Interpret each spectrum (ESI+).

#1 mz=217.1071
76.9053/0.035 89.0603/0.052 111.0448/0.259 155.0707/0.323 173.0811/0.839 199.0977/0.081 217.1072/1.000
Ion formula probably C10H17O5+. This scan alone may not settle the call. Retention 7.6 min.
Candidates, with the chance of each: 0.09 bis(2-hydroxyethyl) hexanedioate, O=C(CCCCC(=O)OCCO)OCCO as [M+H-H2O]+; 0.09 Lactone G (AA-DEG), O=C1CCCCC(=O)OCCOCCO1 as [M+H]+; 0.06 6-[2-(2-hydroxyethoxy)ethoxy]-6-oxohexanoic acid, O=C(O)CCCCC(=O)OCCOCCO as [M+H-H2O]+; 0.76 other
Annotated peaks: 217.1072 precursor; 199.0977 C10H15O4+ loss of H2O; 173.0811 C8H13O4+ loss of C2H4O; 155.0707 C8H11O3+ loss of C2H6O2; 111.0448 C6H7O2+ loss of C4H10O3; 89.0603 C4H9O2+ loss of C6H8O3

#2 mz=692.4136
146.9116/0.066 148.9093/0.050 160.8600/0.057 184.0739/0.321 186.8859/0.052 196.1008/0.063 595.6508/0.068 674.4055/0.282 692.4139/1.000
No annotation. Retention 7.9 min.

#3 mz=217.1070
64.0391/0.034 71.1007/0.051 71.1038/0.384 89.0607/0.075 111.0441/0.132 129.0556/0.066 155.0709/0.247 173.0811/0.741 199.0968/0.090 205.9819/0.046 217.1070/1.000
Ion formula probably C10H17O5+. This scan alone may not settle the call. Retention 8.0 min.
Candidates for C10H16O5 [M+H]+, with the chance of each: 0.39 Lactone G (AA-DEG), O=C1CCCCC(=O)OCCOCCO1; 0.61 other
Annotated peaks: 217.1070 precursor; 199.0968 C10H15O4+ loss of H2O; 173.0811 C8H13O4+ loss of C2H4O; 155.0709 C8H11O3+ loss of C2H6O2; 129.0556 C6H9O3+ loss of C4H8O2; 111.0441 C6H7O2+ loss of C4H10O3; 89.0607 C4H9O2+ loss of C6H8O3

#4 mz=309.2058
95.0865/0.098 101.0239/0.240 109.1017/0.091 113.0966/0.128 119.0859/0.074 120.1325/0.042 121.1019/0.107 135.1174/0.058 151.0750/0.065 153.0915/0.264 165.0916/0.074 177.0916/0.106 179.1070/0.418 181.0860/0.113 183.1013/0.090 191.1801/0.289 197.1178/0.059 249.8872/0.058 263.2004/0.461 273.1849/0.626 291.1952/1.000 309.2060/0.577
Ion formula probably C18H29O4+. This scan alone may not settle the call. Retention 7.8 min.
Annotated peaks: 309.2060 precursor; 291.1952 C18H27O3+ loss of H2O; 273.1849 C18H25O2+ loss of 2 H2O; 263.2004 C17H27O2+ loss of CH2O2; 197.1178 C11H17O3+ loss of C7H12O; 191.1801 C14H23+ loss of C4H6O4; 183.1013 C10H15O3+ loss of C8H14O; 181.0860 C10H13O3+ loss of C8H16O; 179.1070 C11H15O2+ loss of C7H14O2; 177.0916 C11H13O2+ loss of C7H16O2; 165.0916 C10H13O2+ loss of C8H16O2; 153.0915 C9H13O2+ loss of C9H16O2; 151.0750 C9H11O2+ loss of C9H18O2; 135.1174 C10H15+ loss of C8H14O4; 121.1019 C9H13+ loss of C9H16O4; 119.0859 C9H11+ loss of C9H18O4; 113.0966 C7H13O+ loss of C11H16O3; 109.1017 C8H13+; 101.0239 C4H5O3+; 95.0865 C7H11+

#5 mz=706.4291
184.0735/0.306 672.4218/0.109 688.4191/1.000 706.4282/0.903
Ion formula probably C35H65NO11P+. Retention 8.1 min.
Annotated peaks: 706.4282 precursor; 688.4191 C35H63NO10P+ loss of H2O

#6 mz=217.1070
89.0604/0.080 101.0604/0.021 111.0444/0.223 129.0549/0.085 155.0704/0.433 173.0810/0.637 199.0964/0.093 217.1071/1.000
Tentatively Lactone G (AA-DEG), O=C1CCCCC(=O)OCCOCCO1 or a related isomer (C10H16O5, [M+H]+). Retention 8.5 min.
Candidates, with the chance of each: 0.32 Lactone G (AA-DEG), O=C1CCCCC(=O)OCCOCCO1 as [M+H]+; 0.07 bis(2-hydroxyethyl) hexanedioate, O=C(CCCCC(=O)OCCO)OCCO as [M+H-H2O]+; 0.06 6-[2-(2-hydroxyethoxy)ethoxy]-6-oxohexanoic acid, O=C(O)CCCCC(=O)OCCOCCO as [M+H-H2O]+; 0.55 other
Annotated peaks: 217.1071 precursor; 199.0964 C10H15O4+ loss of H2O; 173.0810 C8H13O4+ loss of C2H4O; 155.0704 C8H11O3+ loss of C2H6O2; 129.0549 C6H9O3+ loss of C4H8O2; 111.0444 C6H7O2+ loss of C4H10O3; 89.0604 C4H9O2+ loss of C6H8O3

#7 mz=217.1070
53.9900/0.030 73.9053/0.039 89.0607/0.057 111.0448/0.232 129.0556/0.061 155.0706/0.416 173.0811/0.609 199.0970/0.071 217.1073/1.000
Tentatively Lactone G (AA-DEG), O=C1CCCCC(=O)OCCOCCO1 or a related isomer (C10H16O5, [M+H]+). Retention 8.2 min.
Candidates, with the chance of each: 0.32 Lactone G (AA-DEG), O=C1CCCCC(=O)OCCOCCO1 as [M+H]+; 0.07 bis(2-hydroxyethyl) hexanedioate, O=C(CCCCC(=O)OCCO)OCCO as [M+H-H2O]+; 0.06 6-[2-(2-hydroxyethoxy)ethoxy]-6-oxohexanoic acid, O=C(O)CCCCC(=O)OCCOCCO as [M+H-H2O]+; 0.55 other
Annotated peaks: 217.1073 precursor; 199.0970 C10H15O4+ loss of H2O; 173.0811 C8H13O4+ loss of C2H4O; 155.0706 C8H11O3+ loss of C2H6O2; 129.0556 C6H9O3+ loss of C4H8O2; 111.0448 C6H7O2+ loss of C4H10O3; 89.0607 C4H9O2+ loss of C6H8O3

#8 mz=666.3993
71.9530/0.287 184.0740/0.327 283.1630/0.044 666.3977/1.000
Probably PC 24:2;O3, C32H60NO11P, as [M+H]+. This scan alone may not settle the call. Retention 7.8 min.

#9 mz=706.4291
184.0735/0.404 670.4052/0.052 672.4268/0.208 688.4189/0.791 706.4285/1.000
Ion formula probably C35H65NO11P+. Retention 8.4 min.
Annotated peaks: 706.4285 precursor; 688.4189 C35H63NO10P+ loss of H2O

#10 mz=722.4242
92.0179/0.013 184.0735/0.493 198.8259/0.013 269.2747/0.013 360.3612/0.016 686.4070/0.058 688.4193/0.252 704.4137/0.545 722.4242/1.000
Formula candidates: C33H66NNaO12P+ (84% of fragment height). Retention 8.0 min.

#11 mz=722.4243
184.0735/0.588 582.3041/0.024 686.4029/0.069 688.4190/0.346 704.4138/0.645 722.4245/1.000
Losses from the precursor: 2 H2O to 686.4029. Formula candidates: C46H57FNO5+ (100% of fragment height); C35H65NO12P+ (100% of fragment height). The first would be C46H56FNO5 as [M+H]+. If C46H57FNO5+: peaks explained: 704.4138 C46H55FNO4+, 686.4029 C46H53FNO3+. Retention 8.5 min.

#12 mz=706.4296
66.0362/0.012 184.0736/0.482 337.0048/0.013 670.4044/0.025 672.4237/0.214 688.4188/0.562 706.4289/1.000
Ion formula probably C35H65NO11P+. Retention 8.6 min.
Annotated peaks: 706.4289 precursor; 688.4188 C35H63NO10P+ loss of H2O

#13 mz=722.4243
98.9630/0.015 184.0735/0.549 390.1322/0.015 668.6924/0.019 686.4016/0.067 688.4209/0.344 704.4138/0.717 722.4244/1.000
Formula candidates: C35H65NO12P+ (88% of fragment height). Retention 8.3 min.

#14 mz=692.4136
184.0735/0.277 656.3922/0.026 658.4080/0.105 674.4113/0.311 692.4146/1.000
Ion formula probably C34H63NO11P+. This scan alone may not settle the call. Retention 8.3 min.

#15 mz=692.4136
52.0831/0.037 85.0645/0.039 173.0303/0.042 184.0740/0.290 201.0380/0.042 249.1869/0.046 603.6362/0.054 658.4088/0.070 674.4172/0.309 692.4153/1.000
Ion formula probably C34H63NO11P+. This scan alone may not settle the call. Retention 8.6 min.

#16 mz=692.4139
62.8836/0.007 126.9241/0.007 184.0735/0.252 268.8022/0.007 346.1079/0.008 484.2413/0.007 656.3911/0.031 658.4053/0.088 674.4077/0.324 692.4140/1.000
Ion formula probably C34H63NO11P+. This scan alone may not settle the call. Retention 7.7 min.

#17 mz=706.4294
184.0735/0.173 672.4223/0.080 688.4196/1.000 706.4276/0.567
Ion formula probably C35H65NO11P+. Retention 7.9 min.
Annotated peaks: 706.4276 precursor; 688.4196 C35H63NO10P+ loss of H2O

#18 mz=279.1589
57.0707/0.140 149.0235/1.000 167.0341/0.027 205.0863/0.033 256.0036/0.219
Tentatively Dibutyl phthalate, CCCCOC(=O)c1ccccc1C(=O)OCCCC or a related isomer (C16H22O4, [M+H]+). Likely class: Benzene and substituted derivatives. Retention 8.6 min.
Candidates for C16H22O4 [M+H]+, with the chance of each: 0.54 Dibutyl phthalate, CCCCOC(=O)c1ccccc1C(=O)OCCCC; 0.11 Diisobutyl phthalate, CC(C)COC(=O)c1ccccc1C(=O)OCC(C)C; 0.35 other
Annotated peaks: 149.0235 C8H5O3+ loss of C8H18O; 57.0707 C4H9+

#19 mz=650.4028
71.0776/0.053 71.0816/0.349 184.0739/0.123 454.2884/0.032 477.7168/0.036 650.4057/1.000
Ion formula probably C32H61NO10P+. This scan alone may not settle the call. Retention 7.5 min.

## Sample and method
MS platform: Q Exactive
Run details: run type: standard; material: lipid standard mix
Dataset: MetaboLights MTBLS378 - GNPS FDR-controlled metabolite annotation for high-resolution imaging mass spectrometry imaging MS (LC-MS assay)
Tags: GNPS Metabolomics MetaboLights
MassIVE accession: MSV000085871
